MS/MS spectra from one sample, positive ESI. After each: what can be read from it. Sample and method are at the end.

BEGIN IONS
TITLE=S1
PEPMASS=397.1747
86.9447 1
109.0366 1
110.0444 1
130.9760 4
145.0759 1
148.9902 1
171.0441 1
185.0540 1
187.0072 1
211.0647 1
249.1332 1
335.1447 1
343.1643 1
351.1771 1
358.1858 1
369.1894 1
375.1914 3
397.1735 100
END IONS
Ion formula probably C20H26N2NaO5+. A better scan would help confirm this. It comes off at 4.6 min.

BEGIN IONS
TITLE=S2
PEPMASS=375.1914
130.9772 2
148.9898 2
154.9951 3
167.0012 2
179.0335 8 C9H7O4+
195.0668 5
211.0620 19 C13H9NO2+•
212.0659 4
287.0984 3
302.1258 5
319.1267 12
343.1640 52
344.1673 15
345.1627 3
358.1877 92 C20H26N2O4+•
359.1922 26
360.1876 5
375.1915 100
END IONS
Ion formula probably C20H27N2O5+. This ion alone may not settle the call. Estimated probability 0.62. It comes off at 4.7 min.

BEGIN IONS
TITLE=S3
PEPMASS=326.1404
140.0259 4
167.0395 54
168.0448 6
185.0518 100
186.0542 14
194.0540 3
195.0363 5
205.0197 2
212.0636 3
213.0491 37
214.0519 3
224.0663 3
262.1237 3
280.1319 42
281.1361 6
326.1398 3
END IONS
Ion formula probably C19H20NO4+. Some main peaks are unassigned, so the spectrum may be mixed. It comes off at 4.7 min.

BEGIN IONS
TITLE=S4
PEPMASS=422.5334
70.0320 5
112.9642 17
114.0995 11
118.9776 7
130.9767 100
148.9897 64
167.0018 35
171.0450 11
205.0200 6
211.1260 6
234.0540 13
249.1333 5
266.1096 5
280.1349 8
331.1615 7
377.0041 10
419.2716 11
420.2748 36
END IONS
Reads as inorganic or metal-containing ion. Estimated probability 0.80. It comes off at 4.8 min.

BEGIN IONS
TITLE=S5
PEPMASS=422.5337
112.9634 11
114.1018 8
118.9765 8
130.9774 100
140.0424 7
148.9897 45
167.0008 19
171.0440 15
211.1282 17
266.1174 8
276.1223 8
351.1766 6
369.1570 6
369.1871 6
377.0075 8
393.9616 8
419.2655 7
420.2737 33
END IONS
Reads as inorganic or metal-containing ion. Estimated probability 0.80. It comes off at 4.8 min.

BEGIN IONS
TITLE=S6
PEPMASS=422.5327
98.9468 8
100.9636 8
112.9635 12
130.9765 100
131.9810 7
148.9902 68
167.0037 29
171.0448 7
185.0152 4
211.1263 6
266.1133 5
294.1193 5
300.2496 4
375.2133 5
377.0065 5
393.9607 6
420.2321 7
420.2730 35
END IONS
Reads as inorganic or metal-containing ion. Estimated probability 0.80. It comes off at 4.8 min.

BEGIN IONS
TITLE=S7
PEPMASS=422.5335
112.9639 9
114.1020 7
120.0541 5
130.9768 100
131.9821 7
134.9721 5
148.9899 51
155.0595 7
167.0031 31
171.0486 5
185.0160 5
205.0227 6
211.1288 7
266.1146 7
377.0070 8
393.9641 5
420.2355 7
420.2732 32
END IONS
Reads as inorganic or metal-containing ion. Estimated probability 0.80. It comes off at 4.9 min.

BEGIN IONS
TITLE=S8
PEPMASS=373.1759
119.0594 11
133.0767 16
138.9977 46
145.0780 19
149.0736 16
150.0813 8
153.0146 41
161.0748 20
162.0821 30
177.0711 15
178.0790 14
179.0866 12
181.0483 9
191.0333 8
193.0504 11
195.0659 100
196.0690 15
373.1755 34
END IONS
Ion formula probably C20H25N2O5+. This ion alone may not settle the call. It comes off at 5.7 min.

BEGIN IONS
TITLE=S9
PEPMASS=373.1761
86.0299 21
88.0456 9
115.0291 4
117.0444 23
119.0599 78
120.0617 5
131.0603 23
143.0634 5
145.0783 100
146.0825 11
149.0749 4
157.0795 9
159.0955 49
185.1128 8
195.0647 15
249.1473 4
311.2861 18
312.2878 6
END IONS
Ion formula probably C20H25N2O5+. This ion alone may not settle the call. Some main peaks are unassigned, so the spectrum may be mixed. It comes off at 5.7 min.

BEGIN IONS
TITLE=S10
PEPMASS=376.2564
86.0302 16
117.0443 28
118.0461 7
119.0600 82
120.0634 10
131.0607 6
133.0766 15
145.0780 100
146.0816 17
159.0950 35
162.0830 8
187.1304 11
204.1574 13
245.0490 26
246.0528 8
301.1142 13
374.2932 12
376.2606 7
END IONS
Small ions: 133.0766 C8H9N2+, 131.0607 C8H7N2+, 119.0600 C7H7N2+, 117.0443 C7H5N2+. It comes off at 5.8 min.

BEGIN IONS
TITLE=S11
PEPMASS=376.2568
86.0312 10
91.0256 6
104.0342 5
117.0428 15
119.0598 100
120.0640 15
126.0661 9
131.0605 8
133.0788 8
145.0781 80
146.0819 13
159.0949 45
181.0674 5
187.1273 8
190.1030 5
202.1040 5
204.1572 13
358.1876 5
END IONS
Small ions: 131.0605 C8H7N2+, 126.0661 C5H8N3O+, 119.0598 C7H7N2+, 104.0342 C3H6NO3+. It comes off at 5.9 min.

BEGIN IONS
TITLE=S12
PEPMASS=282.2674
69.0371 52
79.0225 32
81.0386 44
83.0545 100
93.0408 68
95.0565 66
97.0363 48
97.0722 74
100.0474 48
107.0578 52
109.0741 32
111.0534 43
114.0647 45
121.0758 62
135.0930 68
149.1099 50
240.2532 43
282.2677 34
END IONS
No confident match or formula. It comes off at 6.0 min.

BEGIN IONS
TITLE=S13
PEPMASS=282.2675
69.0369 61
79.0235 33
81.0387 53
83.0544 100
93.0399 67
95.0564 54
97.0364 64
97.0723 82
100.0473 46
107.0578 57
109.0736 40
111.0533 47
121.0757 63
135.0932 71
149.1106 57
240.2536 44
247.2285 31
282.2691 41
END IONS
No confident match or formula. It comes off at 6.0 min.

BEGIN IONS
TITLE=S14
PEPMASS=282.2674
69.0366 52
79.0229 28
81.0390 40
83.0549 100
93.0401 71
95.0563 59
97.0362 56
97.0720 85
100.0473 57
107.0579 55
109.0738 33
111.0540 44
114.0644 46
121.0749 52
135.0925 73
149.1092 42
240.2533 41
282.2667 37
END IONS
Unknown. It comes off at 6.0 min.

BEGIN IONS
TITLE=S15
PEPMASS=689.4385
120.9409 10
163.9868 21
194.9844 100
195.9896 3
401.1985 3
495.4363 14
496.4438 4
517.4156 4
521.4550 6
523.4714 20
524.4760 5
545.4539 13 C33H62NaO4+
546.4587 4
643.4298 6 C33H65NaO8P+
644.4335 3
686.4717 8
687.4767 4
689.4357 14 precursor
END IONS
Ion formula probably C34H67NaO10P+. It comes off at 6.3 min.

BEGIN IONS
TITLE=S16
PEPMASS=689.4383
109.0744 4
120.9403 11
163.9867 19
194.9848 100
299.2462 3
401.2004 5
495.4365 22
496.4409 9
517.4195 4
521.4534 6 C31H62NaO4+
523.4717 20 C33H63O4+
524.4710 6
545.4522 12 C33H62NaO4+
546.4540 4
643.4291 7 C33H65NaO8P+
686.4708 10
687.4714 5
689.4331 11 precursor
END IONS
Ion formula probably C34H67NaO10P+. It comes off at 6.3 min.

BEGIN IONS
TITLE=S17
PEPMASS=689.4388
95.0568 2
120.9407 10
163.9874 20
194.9847 100
195.9880 2
401.1988 3
495.4368 21 C29H60NaO4+
496.4405 8
517.4177 5
521.4523 9 C31H62NaO4+
522.4521 3
523.4713 17
524.4731 6
545.4494 10
643.4297 7 C33H65NaO8P+
686.4689 6
687.4825 5
689.4377 14 precursor
END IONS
Ion formula probably C34H67NaO10P+. A better scan would help confirm this. Estimated probability 0.74. It comes off at 6.4 min.

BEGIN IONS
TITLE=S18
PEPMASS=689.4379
95.0557 3
120.9405 8
163.9875 13
194.9848 100
299.2492 3
495.4364 18
496.4430 8
517.4179 4
521.4586 9
523.4682 17 C31H64NaO4+
524.4769 5
545.4536 7 C33H62NaO4+
546.4562 4
643.4301 4 C33H65NaO8P+
644.4385 3
686.4634 7
687.4576 4
689.4355 14 precursor
END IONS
Ion formula probably C34H67NaO10P+. It comes off at 6.4 min.

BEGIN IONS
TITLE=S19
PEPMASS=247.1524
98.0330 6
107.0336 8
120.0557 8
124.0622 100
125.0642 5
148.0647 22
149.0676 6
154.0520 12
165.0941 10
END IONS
Small ions: 107.0336 C3H7O4+. It comes off at 6.5 min.

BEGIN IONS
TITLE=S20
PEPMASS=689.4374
109.0746 3
120.9416 6
163.9870 21
194.9845 100
195.9872 4
401.2019 3
495.4367 17 C29H60NaO4+
496.4402 6
517.4233 5 C31H58NaO4+
521.4535 13 C31H62NaO4+
523.4721 20 C33H63O4+
524.4739 5
545.4522 7 C33H62NaO4+
546.4593 4
643.4325 6 C33H65NaO8P+
686.4730 7
687.4722 5
689.4401 15 precursor
END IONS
Ion formula probably C34H67NaO10P+. It comes off at 6.5 min.

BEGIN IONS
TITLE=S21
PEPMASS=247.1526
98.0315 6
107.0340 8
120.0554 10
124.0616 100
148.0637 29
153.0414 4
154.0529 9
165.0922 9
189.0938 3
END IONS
Small ions: 107.0340 C3H7O4+. It comes off at 6.5 min.

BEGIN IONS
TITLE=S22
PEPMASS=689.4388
120.9403 8
163.9882 21
176.9724 5
194.9848 100
195.9911 7
299.2485 5
495.4367 19 C29H60NaO4+
496.4444 9
517.4197 5
521.4558 12
523.4709 21
524.4701 5
545.4521 8
546.4518 4
643.4310 7 C33H65NaO8P+
686.4743 11
687.4717 5
689.4375 13 precursor
END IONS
Ion formula probably C34H67NaO10P+. It comes off at 6.5 min.

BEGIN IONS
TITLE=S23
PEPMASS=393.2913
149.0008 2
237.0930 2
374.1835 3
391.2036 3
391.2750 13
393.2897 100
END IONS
Tentative formulas, best first: C26H37N2O+ 0.23. It comes off at 6.7 min.

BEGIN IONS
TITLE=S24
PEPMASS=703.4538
176.9722 4
194.9848 100
195.9881 3
299.2492 4
509.4544 20 C30H62NaO4+
510.4595 7
531.4392 2
532.4390 2
703.4527 13 precursor
END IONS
Ion formula probably C35H69NaO10P+. It comes off at 6.7 min.

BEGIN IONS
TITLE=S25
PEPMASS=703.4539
194.9847 100
195.9883 3
509.4534 15 C30H62NaO4+
510.4580 8
531.4338 5
703.4536 12 precursor
END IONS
Ion formula probably C35H69NaO10P+. It comes off at 6.8 min.

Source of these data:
Sample origin: Micrococcus sp.
Instrument: impact HD
Study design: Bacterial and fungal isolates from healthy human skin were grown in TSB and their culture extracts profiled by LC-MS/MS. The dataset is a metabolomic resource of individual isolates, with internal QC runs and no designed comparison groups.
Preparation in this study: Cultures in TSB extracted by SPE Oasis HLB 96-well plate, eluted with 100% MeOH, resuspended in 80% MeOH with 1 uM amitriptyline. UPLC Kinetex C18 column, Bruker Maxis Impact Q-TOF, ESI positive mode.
Setting: human skin isolate
Extract: SPE HLB, 100% MeOH elution
Medium: TSB
Material: culture extract of skin isolate
Dataset: Human Skin Microbiome Isolates
